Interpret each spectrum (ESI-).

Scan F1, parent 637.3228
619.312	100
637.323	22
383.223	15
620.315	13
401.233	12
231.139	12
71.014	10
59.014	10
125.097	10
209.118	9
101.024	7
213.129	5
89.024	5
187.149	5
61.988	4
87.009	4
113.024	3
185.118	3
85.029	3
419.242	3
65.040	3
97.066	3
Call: Best ion formula, uncertain: C33H49O12-. Collision energy 27.5.

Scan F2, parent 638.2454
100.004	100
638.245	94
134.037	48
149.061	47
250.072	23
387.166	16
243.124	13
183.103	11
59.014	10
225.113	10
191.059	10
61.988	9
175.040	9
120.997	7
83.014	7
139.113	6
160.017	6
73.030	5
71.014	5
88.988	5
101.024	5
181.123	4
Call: Low-mass fragments fit 139.113 C9H15O-, 100.004 C3H2NO3-, 83.014 C4H3O2-, 73.030 C3H5O2-, 71.014 C3H3O2-, 59.014 C2H3O2-. Collision energy 27.5.

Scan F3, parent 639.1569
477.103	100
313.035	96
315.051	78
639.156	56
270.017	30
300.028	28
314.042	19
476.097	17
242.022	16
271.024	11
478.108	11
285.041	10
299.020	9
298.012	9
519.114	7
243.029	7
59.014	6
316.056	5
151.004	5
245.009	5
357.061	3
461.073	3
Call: Likely formula C28H32O17 ([M-H]-, ion C28H31O17-). Collision energy 27.5.

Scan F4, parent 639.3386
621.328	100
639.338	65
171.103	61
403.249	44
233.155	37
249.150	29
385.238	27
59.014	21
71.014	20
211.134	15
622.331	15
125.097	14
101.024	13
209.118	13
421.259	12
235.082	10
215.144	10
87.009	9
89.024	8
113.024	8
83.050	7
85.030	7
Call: Best ion formula, uncertain: C33H51O12-. Collision energy 27.5.
Peaks:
- 639.338 C33H51O12- (precursor)
- 249.150 C15H21O3-
- 235.082 C9H15O7-
- 233.155 C15H21O2-
- 215.144 C15H19O-
- 211.134 C12H19O3-
- 209.118 C12H17O3-
- 171.103 C9H15O3-
- 125.097 C8H13O-
- 113.024 C5H5O3-
- 101.024 C4H5O3-
- 89.024 C3H5O3-
- 87.009 C3H3O3-
- 85.030 C4H5O2-
- 83.050 C5H7O-
- 71.014 C3H3O2-
- 59.014 C2H3O2-

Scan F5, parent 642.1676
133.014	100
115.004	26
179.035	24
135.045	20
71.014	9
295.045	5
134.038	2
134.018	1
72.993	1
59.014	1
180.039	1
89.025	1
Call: Low-mass fragments fit 115.004 C4H3O4-, 71.014 C3H3O2-. Collision energy 27.5.

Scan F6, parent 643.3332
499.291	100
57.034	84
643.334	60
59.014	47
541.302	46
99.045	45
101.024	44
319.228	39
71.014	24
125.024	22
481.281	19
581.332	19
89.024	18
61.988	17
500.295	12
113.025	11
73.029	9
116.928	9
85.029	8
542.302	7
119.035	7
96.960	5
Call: The ion is C32H51O13-. Collision energy 27.5.
Peaks:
- 643.334 C32H51O13- (precursor)
- 481.281 C26H41O8-
- 125.024 C6H5O3-
- 119.035 C4H7O4-
- 113.025 C5H5O3-
- 101.024 C4H5O3-
- 99.045 C5H7O2-
- 89.024 C3H5O3-
- 85.029 C4H5O2-
- 73.029 C3H5O2-
- 71.014 C3H3O2-
- 59.014 C2H3O2-
- 57.034 C3H5O-

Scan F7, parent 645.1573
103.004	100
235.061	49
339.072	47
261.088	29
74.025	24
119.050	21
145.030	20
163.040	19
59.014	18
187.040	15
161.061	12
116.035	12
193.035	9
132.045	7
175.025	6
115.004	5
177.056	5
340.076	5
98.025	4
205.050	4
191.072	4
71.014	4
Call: Low-mass fragments fit 119.050 C8H7O-, 116.035 C4H6NO3-, 115.004 C4H3O4-, 103.004 C3H3O4-, 74.025 C2H4NO2-, 59.014 C2H3O2-. Often a marker: 74.025 (glycinate); isomers are possible. Collision energy 27.5.

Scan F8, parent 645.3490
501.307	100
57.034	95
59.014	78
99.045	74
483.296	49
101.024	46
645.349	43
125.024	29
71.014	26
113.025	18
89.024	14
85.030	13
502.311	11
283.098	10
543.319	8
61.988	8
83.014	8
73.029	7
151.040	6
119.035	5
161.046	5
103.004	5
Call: Likely formula C32H54O13 ([M-H]-, ion C32H53O13-). Collision energy 27.5.
Peaks:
- 645.349 C32H53O13- (precursor)
- 543.319 C28H47O10-
- 283.098 C17H15O4-
- 161.046 C6H9O5-
- 151.040 C8H7O3-
- 125.024 C6H5O3-
- 119.035 C4H7O4-
- 113.025 C5H5O3-
- 103.004 C3H3O4-
- 101.024 C4H5O3-
- 99.045 C5H7O2-
- 89.024 C3H5O3-
- 85.030 C4H5O2-
- 83.014 C4H3O2-
- 73.029 C3H5O2-
- 71.014 C3H3O2-
- 59.014 C2H3O2-
- 57.034 C3H5O-

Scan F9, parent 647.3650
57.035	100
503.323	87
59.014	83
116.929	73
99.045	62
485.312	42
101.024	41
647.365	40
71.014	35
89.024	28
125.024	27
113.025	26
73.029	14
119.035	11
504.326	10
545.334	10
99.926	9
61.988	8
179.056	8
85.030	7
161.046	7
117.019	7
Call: Best ion formula, uncertain: C32H55O13-. Collision energy 27.5.
Peaks:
- 647.365 C32H55O13- (precursor)
- 545.334 C28H49O10-
- 503.323 C26H47O9-
- 485.312 C26H45O8-
- 179.056 C6H11O6-
- 161.046 C6H9O5-
- 125.024 C6H5O3-
- 119.035 C4H7O4-
- 117.019 C4H5O4-
- 113.025 C5H5O3-
- 101.024 C4H5O3-
- 99.045 C5H7O2-
- 89.024 C3H5O3-
- 85.030 C4H5O2-
- 73.029 C3H5O2-
- 71.014 C3H3O2-
- 59.014 C2H3O2-
- 57.035 C3H5O-

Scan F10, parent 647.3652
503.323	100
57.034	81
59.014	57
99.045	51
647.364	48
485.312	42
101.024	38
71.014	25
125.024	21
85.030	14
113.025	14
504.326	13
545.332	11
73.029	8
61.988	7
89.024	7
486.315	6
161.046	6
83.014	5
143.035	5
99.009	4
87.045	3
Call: Best ion formula, uncertain: C32H55O13-. Collision energy 27.5.
Peaks:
- 647.364 C32H55O13- (precursor)
- 503.323 C26H47O9-
- 161.046 C6H9O5-
- 143.035 C6H7O4-
- 125.024 C6H5O3-
- 113.025 C5H5O3-
- 101.024 C4H5O3-
- 99.045 C5H7O2-
- 89.024 C3H5O3-
- 85.030 C4H5O2-
- 83.014 C4H3O2-
- 73.029 C3H5O2-
- 71.014 C3H3O2-
- 59.014 C2H3O2-
- 57.034 C3H5O-

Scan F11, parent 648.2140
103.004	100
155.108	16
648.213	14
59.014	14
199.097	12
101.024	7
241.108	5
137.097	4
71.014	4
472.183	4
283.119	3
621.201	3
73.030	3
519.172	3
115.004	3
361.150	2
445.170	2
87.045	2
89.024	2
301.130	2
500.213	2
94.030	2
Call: Likely formula C27H39NO17 ([M-H]-, ion C27H38NO17-). Collision energy 27.5.
Peaks:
- 648.213 C27H38NO17- (precursor)
- 199.097 C10H15O4-
- 155.108 C9H15O2-
- 137.097 C9H13O-
- 103.004 C3H3O4-
- 101.024 C4H5O3-
- 59.014 C2H3O2-

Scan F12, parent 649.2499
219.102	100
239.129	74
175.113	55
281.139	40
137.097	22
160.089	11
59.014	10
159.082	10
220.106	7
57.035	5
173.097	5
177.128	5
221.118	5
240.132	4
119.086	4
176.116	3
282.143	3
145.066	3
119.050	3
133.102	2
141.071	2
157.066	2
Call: Best ion formula, uncertain: C32H41O14-. Collision energy 27.5.
Peaks:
- 239.129 C13H19O4-
- 221.118 C13H17O3-
- 219.102 C13H15O3-
- 177.128 C12H17O-
- 175.113 C12H15O-
- 173.097 C12H13O-
- 160.089 C11H12O-•
- 159.082 C11H11O-
- 137.097 C9H13O-
- 59.014 C2H3O2-
- 57.035 C3H5O-

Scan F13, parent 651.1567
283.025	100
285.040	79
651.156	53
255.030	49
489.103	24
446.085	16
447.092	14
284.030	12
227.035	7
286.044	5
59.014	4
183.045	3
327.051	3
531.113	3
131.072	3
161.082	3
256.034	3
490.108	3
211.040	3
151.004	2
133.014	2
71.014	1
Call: Likely formula C29H32O17 ([M-H]-, ion C29H31O17-). Collision energy 27.5.

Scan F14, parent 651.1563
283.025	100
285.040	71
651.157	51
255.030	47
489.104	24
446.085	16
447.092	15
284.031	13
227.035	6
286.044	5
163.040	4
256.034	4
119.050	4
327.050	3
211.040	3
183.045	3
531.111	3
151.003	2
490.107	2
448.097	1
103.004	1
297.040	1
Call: Likely formula C29H32O17 ([M-H]-, ion C29H31O17-). Collision energy 27.5.

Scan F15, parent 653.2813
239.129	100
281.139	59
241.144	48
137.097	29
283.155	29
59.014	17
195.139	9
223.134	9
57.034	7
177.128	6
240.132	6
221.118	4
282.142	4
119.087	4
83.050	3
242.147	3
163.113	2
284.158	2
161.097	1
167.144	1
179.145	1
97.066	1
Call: Best ion formula, uncertain: C32H45O14-. Collision energy 27.5.
Peaks:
- 241.144 C13H21O4-
- 239.129 C13H19O4-
- 223.134 C13H19O3-
- 221.118 C13H17O3-
- 195.139 C12H19O2-
- 177.128 C12H17O-
- 137.097 C9H13O-
- 59.014 C2H3O2-
- 57.034 C3H5O-

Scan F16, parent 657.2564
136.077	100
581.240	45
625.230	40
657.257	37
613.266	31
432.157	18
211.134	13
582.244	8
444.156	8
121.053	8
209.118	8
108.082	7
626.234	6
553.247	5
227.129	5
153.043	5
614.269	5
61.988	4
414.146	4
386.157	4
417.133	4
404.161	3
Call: Low-mass fragments fit 136.077 C8H10NO-, 108.082 C7H10N-. Collision energy 27.5.

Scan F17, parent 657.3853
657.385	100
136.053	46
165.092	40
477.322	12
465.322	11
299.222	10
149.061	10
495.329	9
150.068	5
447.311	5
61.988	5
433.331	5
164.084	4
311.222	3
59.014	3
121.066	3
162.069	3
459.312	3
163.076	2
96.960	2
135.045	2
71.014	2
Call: Neutral losses: C6H12O6 to 477.322. Low-mass fragments fit 121.066 C8H9O-, 59.014 C2H3O2-. Collision energy 27.5.

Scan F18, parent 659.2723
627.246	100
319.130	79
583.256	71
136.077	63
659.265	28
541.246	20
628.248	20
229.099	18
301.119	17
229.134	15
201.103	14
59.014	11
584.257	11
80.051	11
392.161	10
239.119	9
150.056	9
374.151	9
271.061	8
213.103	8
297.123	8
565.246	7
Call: Likely formula C35H40N4O9 ([M-H]-, ion C35H39N4O9-). Collision energy 27.5.

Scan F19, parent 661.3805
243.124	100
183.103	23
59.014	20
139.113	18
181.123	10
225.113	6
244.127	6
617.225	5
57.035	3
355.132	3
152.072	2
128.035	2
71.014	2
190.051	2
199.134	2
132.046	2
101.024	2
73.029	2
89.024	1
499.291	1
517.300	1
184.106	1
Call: Low-mass fragments fit 139.113 C9H15O-, 59.014 C2H3O2-. Collision energy 27.5.

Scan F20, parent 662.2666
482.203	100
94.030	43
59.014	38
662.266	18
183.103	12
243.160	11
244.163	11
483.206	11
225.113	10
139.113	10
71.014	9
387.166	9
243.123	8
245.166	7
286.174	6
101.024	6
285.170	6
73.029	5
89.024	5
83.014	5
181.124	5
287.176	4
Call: Low-mass fragments fit 139.113 C9H15O-, 101.024 C4H5O3-, 94.030 C5H4NO-, 71.014 C3H3O2-, 59.014 C2H3O2-. Collision energy 27.5.

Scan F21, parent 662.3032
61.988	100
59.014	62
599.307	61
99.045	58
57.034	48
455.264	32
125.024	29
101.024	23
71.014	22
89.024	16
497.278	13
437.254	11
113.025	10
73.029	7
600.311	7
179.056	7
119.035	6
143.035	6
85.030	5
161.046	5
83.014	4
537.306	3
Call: Best ion formula, uncertain: C30H48NO15-. Collision energy 27.5.
Peaks:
- 497.278 C26H41O9-
- 179.056 C6H11O6-
- 161.046 C6H9O5-
- 143.035 C6H7O4-
- 125.024 C6H5O3-
- 119.035 C4H7O4-
- 113.025 C5H5O3-
- 101.024 C4H5O3-
- 99.045 C5H7O2-
- 89.024 C3H5O3-
- 85.030 C4H5O2-
- 73.029 C3H5O2-
- 71.014 C3H3O2-
- 59.014 C2H3O2-
- 57.034 C3H5O-

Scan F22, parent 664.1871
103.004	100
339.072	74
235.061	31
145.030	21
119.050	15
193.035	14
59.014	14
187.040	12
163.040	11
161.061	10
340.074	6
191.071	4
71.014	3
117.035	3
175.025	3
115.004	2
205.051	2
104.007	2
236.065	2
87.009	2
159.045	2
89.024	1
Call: Low-mass fragments fit 119.050 C8H7O-, 103.004 C3H3O4-, 59.014 C2H3O2-. Collision energy 27.5.

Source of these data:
Species named by the depositors: Sedum alfredii
Acquired on: Q Exactive
Project: Reference metabolome of Sedum alfredii, several tissues, redundant spectra removed
